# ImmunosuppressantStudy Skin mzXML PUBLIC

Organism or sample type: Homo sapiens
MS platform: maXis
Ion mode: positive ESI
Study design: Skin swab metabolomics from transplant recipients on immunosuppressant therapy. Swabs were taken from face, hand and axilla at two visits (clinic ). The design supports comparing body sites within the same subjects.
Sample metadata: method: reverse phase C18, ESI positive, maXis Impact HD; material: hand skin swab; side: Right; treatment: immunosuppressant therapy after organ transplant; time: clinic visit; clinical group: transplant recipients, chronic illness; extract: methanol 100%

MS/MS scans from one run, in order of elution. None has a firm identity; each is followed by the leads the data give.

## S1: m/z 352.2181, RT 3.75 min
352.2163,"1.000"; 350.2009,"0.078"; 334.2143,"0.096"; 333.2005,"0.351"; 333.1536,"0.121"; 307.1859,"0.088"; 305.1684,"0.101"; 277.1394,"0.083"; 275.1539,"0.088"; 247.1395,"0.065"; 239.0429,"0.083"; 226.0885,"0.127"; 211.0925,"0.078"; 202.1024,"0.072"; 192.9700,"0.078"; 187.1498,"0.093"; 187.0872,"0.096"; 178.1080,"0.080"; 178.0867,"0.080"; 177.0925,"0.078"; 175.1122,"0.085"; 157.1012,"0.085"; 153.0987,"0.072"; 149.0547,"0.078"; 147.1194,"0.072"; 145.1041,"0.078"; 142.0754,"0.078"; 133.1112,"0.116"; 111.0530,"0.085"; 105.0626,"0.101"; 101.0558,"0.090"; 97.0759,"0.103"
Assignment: Small ions: 97.0759 C5H9N2+. Formula: undetermined. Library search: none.

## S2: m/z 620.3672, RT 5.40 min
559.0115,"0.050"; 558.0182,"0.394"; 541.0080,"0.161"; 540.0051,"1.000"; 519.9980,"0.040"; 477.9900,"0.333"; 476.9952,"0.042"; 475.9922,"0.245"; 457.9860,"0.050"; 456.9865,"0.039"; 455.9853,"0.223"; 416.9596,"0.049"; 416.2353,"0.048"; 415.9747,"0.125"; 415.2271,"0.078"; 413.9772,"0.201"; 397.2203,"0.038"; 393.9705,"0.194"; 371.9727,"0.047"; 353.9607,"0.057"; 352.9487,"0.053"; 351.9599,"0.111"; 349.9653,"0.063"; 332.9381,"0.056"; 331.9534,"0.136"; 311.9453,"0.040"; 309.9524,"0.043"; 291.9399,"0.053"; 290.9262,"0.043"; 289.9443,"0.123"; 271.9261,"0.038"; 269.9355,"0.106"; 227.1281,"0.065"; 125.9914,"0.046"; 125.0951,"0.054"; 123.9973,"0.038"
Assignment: The ion is C30H54NO12+. This scan alone may not settle the call. Some main peaks are unassigned, so the spectrum may be mixed.

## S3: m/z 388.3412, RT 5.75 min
372.1937,"0.082"; 369.1609,"0.132"; 341.1965,"0.055"; 327.0770,"0.095"; 321.2167,"0.075"; 307.1861,"0.080"; 299.6760,"0.092"; 292.9367,"0.082"; 289.1656,"0.087"; 270.2492,"0.272"; 269.2473,"1.000" (C17H33O2+ loss of C5H13NO2); 269.2074,"0.087"; 269.1840,"0.070"; 268.2363,"0.060"; 251.1859,"0.087"; 228.0902,"0.110"; 209.1325,"0.082"; 195.0977,"0.082"; 190.9549,"0.217"; 172.9402,"0.097"; 167.0330,"0.090"; 154.9339,"0.055"; 137.0901,"0.087"; 135.1176,"0.085" (C10H15+); 114.0829,"0.092"; 99.0460,"0.080"
Assignment: Ion formula probably C22H46NO4+. (p = 0.57)
